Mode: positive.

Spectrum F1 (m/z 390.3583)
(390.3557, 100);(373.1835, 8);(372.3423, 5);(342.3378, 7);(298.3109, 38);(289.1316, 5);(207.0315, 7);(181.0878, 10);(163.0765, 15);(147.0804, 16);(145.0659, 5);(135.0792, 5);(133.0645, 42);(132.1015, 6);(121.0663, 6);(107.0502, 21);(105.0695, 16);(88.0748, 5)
Tentative composition C22H48NO4+. Observed at 7.3 min.

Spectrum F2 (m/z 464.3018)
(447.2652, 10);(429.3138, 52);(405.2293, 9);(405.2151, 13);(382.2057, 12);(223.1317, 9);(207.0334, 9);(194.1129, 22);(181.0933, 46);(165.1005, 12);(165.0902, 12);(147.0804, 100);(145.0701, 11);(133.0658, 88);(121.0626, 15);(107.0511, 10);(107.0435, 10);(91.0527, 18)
Tentative composition C26H42NO6+. Observed at 7.2 min.
Assigned peaks: 133.0658: C9H9O+; 147.0804: C10H11O+; 165.0902: C10H13O2+; 223.1317: C13H19O3+; 405.2293: C23H33O6+ (C3H9N lost)

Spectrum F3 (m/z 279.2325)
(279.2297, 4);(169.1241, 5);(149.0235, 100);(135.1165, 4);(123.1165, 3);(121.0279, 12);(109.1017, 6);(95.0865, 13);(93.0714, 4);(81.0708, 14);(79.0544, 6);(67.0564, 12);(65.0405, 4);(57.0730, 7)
The ion is C18H31O2+. Much of the strong signal is not assigned to this ion. Observed at 7.3 min.

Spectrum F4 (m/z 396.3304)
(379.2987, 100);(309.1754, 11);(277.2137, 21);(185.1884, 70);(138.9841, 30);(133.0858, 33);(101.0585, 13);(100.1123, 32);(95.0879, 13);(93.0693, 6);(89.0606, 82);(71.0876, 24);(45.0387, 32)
The ion is C20H46NO6+. A better scan would help confirm this. Observed at 7.3 min.

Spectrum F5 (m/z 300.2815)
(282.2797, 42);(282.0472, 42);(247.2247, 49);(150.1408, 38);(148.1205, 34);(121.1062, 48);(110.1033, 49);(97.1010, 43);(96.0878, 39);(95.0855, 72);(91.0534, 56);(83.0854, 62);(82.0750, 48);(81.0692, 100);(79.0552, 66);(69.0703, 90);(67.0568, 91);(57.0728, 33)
Fragments with one fitting formula: 97.1010 C7H13+, 95.0855 C7H11+, 83.0854 C6H11+, 79.0552 C6H7+, 69.0703 C5H9+. Observed at 7.4 min.

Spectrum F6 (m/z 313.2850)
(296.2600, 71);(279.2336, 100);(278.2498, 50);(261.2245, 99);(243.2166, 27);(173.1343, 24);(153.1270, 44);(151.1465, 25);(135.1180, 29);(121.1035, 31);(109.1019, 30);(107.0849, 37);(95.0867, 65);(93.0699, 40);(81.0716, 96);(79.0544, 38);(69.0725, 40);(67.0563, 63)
Tentative composition C18H37N2O2+. Another ion of the same compound would help confirm this. Much of the strong signal is not assigned to this ion. Observed at 7.2 min.

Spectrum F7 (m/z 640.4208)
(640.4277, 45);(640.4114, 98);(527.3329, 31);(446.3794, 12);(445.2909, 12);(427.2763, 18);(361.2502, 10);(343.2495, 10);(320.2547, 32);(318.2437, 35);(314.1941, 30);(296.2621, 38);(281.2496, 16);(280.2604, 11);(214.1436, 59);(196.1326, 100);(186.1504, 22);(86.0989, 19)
[M+H]+ of C33H57N3O9, probably Enniatin B, CC(C)C1OC(=O)C(C(C)C)N(C)C(=O)C(C(C)C)OC(=O)C(C(C)C)N(C)C(=O)C(C(C)C)OC(=O)C(C(C)C)N(C)C1=O. Observed at 7.3 min.
Assigned peaks: 186.1504: C10H20NO2+; 196.1326: C11H18NO2+; 214.1436: C11H20NO3+; 281.2496: C18H33O2+; 314.1941: C11H28N3O7+; 318.2437: C20H32NO2+; 320.2547: C15H34N3O4+; 343.2495: C19H35O5+; 361.2502: C21H33N2O3+; 445.2909: C22H41N2O7+; 446.3794: C32H48N+; 527.3329: C27H47N2O8+; 640.4114: C33H58N3O9+ (precursor)
Possible structures for C33H57N3O9 [M+H]+ (probability): Enniatin B, CC(C)C1OC(=O)C(C(C)C)N(C)C(=O)C(C(C)C)OC(=O)C(C(C)C)N(C)C(=O)C(C(C)C)OC(=O)C(C(C)C)N(C)C1=O, p=77%; CCCC1OC(=O)C(C(C)C)N(C)C(=O)C(CCC)OC(=O)C(C(C)C)N(C)C(=O)C(CCC)OC(=O)C(C(C)C)N(C)C1=O, p=5%; something else, p=18%

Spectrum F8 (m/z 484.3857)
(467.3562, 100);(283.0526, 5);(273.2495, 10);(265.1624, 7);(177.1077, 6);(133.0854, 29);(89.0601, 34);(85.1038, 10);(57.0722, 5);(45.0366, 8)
[M+NH4]+ of C24H50O8; a weak lead is CCCCCCCCCCOCCOCCOCCOCCOCCOCCOCCO or something close to it. Class: Organooxygen compounds. A better scan would help confirm this. Observed at 7.2 min.
Assigned peaks: 89.0601: C4H9O2+; 133.0854: C6H13O3+; 467.3562: C24H51O8+ (NH3 lost)
Possible structures for C24H50O8 [M+NH4]+ (probability): CCCCCCCCCCOCCOCCOCCOCCOCCOCCOCCO, p=59%; something else, p=41%

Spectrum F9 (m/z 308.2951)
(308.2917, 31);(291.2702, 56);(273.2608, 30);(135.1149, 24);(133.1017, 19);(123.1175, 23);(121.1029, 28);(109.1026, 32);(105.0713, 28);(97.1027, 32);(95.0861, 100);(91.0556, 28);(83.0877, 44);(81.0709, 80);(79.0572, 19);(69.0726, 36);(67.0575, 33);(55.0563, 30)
A weak lead: FA 20:2 amide, C20H37NO, [M+H]+. A better scan would help confirm this. Observed at 7.3 min.
Assigned peaks: 81.0709: C6H9+; 91.0556: C7H7+; 95.0861: C7H11+; 105.0713: C8H9+; 109.1026: C8H13+; 123.1175: C9H15+; 133.1017: C10H13+; 291.2702: C20H35O+ (NH3 lost)

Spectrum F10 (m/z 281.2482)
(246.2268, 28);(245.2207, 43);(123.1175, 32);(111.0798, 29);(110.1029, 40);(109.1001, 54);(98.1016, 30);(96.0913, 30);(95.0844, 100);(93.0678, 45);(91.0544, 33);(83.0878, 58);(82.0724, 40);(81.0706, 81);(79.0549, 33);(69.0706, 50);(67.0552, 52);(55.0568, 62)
The ion is C18H33O2+. A better scan would help confirm this. Much of the strong signal is not assigned to this ion. Observed at 7.3 min.

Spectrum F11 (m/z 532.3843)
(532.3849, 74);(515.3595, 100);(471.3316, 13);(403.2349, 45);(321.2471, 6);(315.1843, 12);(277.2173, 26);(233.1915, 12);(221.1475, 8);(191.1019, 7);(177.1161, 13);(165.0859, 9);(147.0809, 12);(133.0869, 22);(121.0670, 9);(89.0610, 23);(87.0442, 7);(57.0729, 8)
[M+NH4]+ of C28H50O8, probably CC(C)(C)CC(C)(C)c1ccc(OCCOCCOCCOCCOCCOCCOCCO)cc1. Observed at 7.2 min.
Assigned peaks: 87.0442: C4H7O2+; 147.0809: C10H11O+; 177.1161: C11H15NO+•; 233.1915: C16H25O+ from *CCOc1ccc(C(C)(C)CC(C)(C)C)cc1; 277.2173: C18H29O2+ from *CCOCCOc1ccc(C(C)(C)CC(C)(C)C)cc1; 403.2349: C20H35O8+ from *c1ccc(OCCOCCOCCOCCOCCOCCOCCO)cc1; 471.3316: C26H47O7+ from *OCCOCCOCCOCCOCCOCCOc1ccc(C(C)(C)CC(C)(C)C)cc1; 515.3595: C28H51O8+ (NH3 lost); 532.3849: C28H54NO8+ (precursor)
Possible structures for C28H50O8 [M+NH4]+ (probability): CC(C)(C)CC(C)(C)c1ccc(OCCOCCOCCOCCOCCOCCOCCO)cc1, p=73%; CCCCCC(C)(C)c1ccc(OCCOCCOCCOCCOCCOCCOCCO)cc1, p=4%; something else, p=23%

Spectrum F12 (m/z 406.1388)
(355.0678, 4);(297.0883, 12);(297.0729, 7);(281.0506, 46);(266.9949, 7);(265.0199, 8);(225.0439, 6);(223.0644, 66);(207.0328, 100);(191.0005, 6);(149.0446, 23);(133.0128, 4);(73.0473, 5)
Reads as siloxane background ion. Observed at 7.4 min.

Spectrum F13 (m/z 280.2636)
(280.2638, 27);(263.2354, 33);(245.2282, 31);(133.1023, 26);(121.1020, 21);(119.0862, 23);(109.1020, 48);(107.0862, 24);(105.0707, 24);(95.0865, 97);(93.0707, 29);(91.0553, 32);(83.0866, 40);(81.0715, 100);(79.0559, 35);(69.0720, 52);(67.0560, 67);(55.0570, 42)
The ion is C18H34NO+. Observed at 7.3 min.
Assigned peaks: 83.0866: C6H11+; 91.0553: C7H7+; 93.0707: C7H9+; 95.0865: C7H11+; 105.0707: C8H9+; 107.0862: C8H11+; 109.1020: C8H13+; 119.0862: C9H11+; 121.1020: C9H13+; 133.1023: C10H13+; 245.2282: C18H29+ (H2O + NH3 lost); 280.2638: C18H34NO+ (precursor)

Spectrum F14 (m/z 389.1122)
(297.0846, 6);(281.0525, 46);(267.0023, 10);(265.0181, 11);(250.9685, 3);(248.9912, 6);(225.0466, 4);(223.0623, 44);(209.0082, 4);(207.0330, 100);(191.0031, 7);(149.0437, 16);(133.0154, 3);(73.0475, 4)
Reads as siloxane background ion. Observed at 7.4 min.

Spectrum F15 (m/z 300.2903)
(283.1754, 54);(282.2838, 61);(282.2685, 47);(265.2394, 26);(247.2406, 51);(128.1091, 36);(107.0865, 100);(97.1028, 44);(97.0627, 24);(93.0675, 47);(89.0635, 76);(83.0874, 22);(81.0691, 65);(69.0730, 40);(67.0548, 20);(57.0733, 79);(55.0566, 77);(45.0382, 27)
The ion is C18H38NO2+. Much of the strong signal is not assigned to this ion. Observed at 7.2 min.

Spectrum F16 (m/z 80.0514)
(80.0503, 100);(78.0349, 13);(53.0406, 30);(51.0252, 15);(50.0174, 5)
The ion is C5H6N+. Observed at 7.4 min.

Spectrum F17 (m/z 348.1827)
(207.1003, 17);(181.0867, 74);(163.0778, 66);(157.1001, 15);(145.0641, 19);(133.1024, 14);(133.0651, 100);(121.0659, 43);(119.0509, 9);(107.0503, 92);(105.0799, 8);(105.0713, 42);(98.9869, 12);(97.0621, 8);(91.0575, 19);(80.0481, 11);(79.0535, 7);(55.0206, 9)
[M+NH4]+ of C19H22O5; best candidate, uncertain: OCC(O)COc1ccc(Cc2ccc(OCC3CO3)cc2)cc1. Observed at 7.2 min.
Assigned peaks: 79.0535: C6H7+; 105.0713: C8H9+; 107.0503: C7H7O+; 121.0659: C8H9O+; 133.0651: C9H9O+; 133.1024: C10H13+; 145.0641: C10H9O+; 181.0867: C10H13O3+
Possible structures for C19H22O5 [M+NH4]+ (probability): OCC(O)COc1ccc(Cc2ccc(OCC3CO3)cc2)cc1, p=58%; something else, p=42%

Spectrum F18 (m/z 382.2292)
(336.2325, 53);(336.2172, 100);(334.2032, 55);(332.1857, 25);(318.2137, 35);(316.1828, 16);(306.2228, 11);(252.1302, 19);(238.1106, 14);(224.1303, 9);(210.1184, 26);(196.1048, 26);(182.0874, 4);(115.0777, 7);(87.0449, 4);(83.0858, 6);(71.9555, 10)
Losses from the precursor: CH2O2 + H2O to 318.2137. Fragments with one fitting formula: 83.0858 C6H11+. Observed at 7.4 min.

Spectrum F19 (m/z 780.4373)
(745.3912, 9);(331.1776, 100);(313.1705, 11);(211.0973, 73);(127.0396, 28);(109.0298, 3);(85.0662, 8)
Ion C37H66NO16+, likely [M+NH4]+ of C37H62O16; structure open. Observed at 7.2 min.
Assigned peaks: 85.0662: C5H9O+; 127.0396: C6H7O3+; 211.0973: C11H15O4+; 313.1705: C19H23NO3+•; 331.1776: C16H27O7+
Possible structures for C37H62O16 [M+NH4]+ (probability): CC(C)CC(=O)OC1C(CO)OC(OC2(CO)OC(CO)C(OC(=O)CC(C)C)C2OC(=O)CC(C)C)C(OC(=O)CC(C)C)C1OC(=O)CC(C)C, p=28%; CC(C)CC(=O)OCC1OC(COC(=O)CC(C)C)(OC2OC(CO)C(OC(=O)CC(C)C)C(OC(=O)CC(C)C)C2OC(=O)CC(C)C)C(O)C1O, p=9%; CC(C)CC(=O)OCC1OC(CO)(OC2OC(CO)C(OC(=O)CC(C)C)C(O)C2OC(=O)CC(C)C)C(OC(=O)CC(C)C)C1OC(=O)CC(C)C, p=5%; CC(C)CC(=O)OCC1OC(OC2(CO)OC(COC(=O)CC(C)C)C(OC(=O)CC(C)C)C2OC(=O)CC(C)C)C(OC(=O)CC(C)C)C(O)C1O, p=4%; something else, p=54%

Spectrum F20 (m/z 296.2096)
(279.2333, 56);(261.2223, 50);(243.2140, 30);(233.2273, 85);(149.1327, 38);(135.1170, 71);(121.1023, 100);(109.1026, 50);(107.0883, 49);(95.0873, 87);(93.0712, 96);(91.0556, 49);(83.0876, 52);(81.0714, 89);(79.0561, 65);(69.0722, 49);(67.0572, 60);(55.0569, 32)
Fragments with one fitting formula: 149.1327 C11H17+, 135.1170 C10H15+, 121.1023 C9H13+, 109.1026 C8H13+, 93.0712 C7H9+, 91.0556 C7H7+. Observed at 7.4 min.

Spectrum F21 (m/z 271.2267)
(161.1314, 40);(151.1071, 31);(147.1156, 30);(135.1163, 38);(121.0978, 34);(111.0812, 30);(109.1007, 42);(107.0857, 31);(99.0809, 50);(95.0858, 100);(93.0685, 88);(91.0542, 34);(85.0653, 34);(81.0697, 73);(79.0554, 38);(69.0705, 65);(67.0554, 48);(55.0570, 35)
Ion C16H31O3+, likely [M+H]+ of C16H30O3; structure open. Class: Fatty Acyls. Observed at 7.2 min.
Assigned peaks: 67.0554: C5H7+; 69.0705: C5H9+; 79.0554: C6H7+; 81.0697: C6H9+; 85.0653: C5H9O+; 91.0542: C7H7+; 95.0858: C7H11+; 99.0809: C6H11O+; 107.0857: C8H11+; 109.1007: C8H13+; 111.0812: C7H11O+; 135.1163: C10H15+

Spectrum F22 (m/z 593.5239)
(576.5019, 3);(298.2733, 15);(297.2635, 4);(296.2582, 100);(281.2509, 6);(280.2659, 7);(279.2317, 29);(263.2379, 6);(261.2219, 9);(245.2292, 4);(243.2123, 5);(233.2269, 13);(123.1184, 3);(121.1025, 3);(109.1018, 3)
Tentative formulas, best first: C36H69N2O4+ 0.29. Observed at 7.3 min.

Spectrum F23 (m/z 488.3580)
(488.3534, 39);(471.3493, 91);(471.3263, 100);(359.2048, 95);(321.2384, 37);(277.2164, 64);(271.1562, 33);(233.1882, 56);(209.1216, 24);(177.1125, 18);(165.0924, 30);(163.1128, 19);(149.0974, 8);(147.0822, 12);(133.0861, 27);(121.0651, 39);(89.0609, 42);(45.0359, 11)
The ion is C26H50NO7+. Observed at 7.2 min.

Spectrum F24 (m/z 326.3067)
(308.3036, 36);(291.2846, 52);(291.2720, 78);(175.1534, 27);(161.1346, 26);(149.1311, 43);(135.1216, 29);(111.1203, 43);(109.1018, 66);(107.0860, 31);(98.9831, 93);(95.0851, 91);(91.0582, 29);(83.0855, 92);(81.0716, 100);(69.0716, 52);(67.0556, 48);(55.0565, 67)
The ion is C20H40NO2+. A better scan would help confirm this. Much of the strong signal is not assigned to this ion. Observed at 7.4 min.

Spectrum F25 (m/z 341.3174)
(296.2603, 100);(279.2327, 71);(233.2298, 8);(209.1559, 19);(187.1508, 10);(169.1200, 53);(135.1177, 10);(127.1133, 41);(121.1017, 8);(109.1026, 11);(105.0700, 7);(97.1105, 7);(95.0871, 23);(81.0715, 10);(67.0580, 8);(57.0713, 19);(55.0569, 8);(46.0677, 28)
Tentative composition C20H41N2O2+. A better scan would help confirm this. Observed at 7.3 min.

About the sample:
Source given for the study: unidentified soil organisms
Acquired on: TripleTOF 5600
Method: positive mode, TripleTOF 5600
Material: soil
Study: Nitrogen deposition soil samples
Keywords: untargeted soil metabolomics
